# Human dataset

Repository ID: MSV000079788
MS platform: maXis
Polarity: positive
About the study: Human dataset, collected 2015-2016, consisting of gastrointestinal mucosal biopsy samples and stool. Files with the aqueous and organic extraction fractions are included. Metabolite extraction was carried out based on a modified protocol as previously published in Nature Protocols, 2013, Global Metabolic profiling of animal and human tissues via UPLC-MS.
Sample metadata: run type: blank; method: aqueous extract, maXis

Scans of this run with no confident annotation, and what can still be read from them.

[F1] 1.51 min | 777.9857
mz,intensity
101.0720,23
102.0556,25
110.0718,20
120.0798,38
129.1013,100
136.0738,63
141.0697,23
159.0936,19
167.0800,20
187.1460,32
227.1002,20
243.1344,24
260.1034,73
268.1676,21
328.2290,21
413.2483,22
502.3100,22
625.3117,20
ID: Small ions: 141.0697 C11H9+, 102.0556 C4H8NO2+, 101.0720 C4H9N2O+. No formula scored well. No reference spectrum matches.

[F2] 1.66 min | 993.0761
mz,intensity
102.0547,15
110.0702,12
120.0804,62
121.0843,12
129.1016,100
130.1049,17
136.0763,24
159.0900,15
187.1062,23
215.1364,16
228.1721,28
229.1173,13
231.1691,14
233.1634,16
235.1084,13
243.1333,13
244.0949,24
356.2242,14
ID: Small ions: 136.0763 C8H10NO+, 120.0804 C8H10N+, 102.0547 C4H8NO2+. No formula scored well. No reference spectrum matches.

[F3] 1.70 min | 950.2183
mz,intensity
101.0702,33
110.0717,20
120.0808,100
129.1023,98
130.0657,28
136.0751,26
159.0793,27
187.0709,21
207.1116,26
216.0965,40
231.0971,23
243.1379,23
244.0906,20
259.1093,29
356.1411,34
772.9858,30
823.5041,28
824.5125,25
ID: Small ions: 130.0657 C9H8N+, 120.0808 C8H10N+, 101.0702 C4H9N2O+. No formula scored well. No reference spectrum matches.

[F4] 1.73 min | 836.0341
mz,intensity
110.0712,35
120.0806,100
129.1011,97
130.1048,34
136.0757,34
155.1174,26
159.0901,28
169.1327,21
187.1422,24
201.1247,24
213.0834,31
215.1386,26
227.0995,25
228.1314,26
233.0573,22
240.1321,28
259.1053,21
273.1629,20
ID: Small ions: 120.0806 C8H10N+. No formula scored well. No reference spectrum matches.

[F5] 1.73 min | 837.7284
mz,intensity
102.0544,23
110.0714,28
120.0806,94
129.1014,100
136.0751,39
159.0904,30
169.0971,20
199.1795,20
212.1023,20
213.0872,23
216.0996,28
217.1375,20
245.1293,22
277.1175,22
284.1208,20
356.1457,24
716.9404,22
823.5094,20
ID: Small ions: 120.0806 C8H10N+, 102.0544 C4H8NO2+. No formula scored well. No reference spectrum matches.

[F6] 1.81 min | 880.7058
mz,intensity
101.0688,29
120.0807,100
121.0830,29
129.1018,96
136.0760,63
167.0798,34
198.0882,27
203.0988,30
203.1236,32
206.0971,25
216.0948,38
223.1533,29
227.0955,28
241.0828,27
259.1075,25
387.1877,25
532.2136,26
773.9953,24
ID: Small ions: 120.0807 C8H10N+. No formula scored well. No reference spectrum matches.

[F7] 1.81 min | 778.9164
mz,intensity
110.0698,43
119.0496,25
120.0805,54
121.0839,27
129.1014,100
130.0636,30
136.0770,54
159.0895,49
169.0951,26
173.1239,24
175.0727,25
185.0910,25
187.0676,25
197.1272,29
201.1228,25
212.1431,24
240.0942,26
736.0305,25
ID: Small ions: 120.0805 C8H10N+. No formula scored well. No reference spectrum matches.

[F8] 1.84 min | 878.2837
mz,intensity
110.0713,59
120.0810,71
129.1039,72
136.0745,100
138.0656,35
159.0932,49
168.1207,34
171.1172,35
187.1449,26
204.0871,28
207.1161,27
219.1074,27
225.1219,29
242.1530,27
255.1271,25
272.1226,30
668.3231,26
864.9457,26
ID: Small ions: 171.1172 C13H15+, 120.0810 C8H10N+. No formula scored well. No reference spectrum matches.

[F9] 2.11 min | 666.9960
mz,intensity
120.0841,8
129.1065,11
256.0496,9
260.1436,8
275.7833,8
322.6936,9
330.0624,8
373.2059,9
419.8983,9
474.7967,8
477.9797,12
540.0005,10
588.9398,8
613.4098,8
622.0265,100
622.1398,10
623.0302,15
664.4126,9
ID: No formula scored well. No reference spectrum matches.

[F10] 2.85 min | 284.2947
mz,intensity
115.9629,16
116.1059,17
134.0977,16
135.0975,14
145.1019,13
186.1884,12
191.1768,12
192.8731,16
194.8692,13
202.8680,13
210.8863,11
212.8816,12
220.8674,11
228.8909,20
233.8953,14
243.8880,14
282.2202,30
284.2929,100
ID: Tentative composition C18H38NO+. Much of the strong signal is not assigned to this ion.

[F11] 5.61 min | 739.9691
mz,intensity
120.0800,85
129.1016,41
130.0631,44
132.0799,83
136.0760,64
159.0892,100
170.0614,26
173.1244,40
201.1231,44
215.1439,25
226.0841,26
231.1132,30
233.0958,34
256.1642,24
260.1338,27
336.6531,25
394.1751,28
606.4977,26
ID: Small ions: 136.0760 C8H10NO+. No formula scored well. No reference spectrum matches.

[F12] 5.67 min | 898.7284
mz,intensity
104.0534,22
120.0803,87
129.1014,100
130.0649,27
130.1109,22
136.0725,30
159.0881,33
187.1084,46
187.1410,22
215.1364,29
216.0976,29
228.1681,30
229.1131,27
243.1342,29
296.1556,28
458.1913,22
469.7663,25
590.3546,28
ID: Small ions: 130.0649 C9H8N+, 120.0803 C8H10N+. No formula scored well. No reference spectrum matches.

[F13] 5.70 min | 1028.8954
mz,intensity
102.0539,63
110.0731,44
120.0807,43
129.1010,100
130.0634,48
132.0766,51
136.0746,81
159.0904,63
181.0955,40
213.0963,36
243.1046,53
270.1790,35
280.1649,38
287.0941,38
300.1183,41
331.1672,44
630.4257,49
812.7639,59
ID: Small ions: 120.0807 C8H10N+, 102.0539 C4H8NO2+. No formula scored well. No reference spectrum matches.

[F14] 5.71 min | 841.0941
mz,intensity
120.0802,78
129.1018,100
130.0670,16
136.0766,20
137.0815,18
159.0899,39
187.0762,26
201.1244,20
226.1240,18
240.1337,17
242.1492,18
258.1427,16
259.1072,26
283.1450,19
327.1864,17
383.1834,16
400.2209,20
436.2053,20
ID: Small ions: 120.0802 C8H10N+. No formula scored well. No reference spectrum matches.

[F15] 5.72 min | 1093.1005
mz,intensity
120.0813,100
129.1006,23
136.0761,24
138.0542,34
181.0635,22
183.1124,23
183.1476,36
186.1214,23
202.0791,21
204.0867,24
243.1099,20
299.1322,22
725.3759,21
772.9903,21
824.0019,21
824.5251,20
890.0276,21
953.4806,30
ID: Neutral losses: C8H13NO5 to 890.0276. Small ions: 136.0761 C8H10NO+, 120.0813 C8H10N+. No formula scored well. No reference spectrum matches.
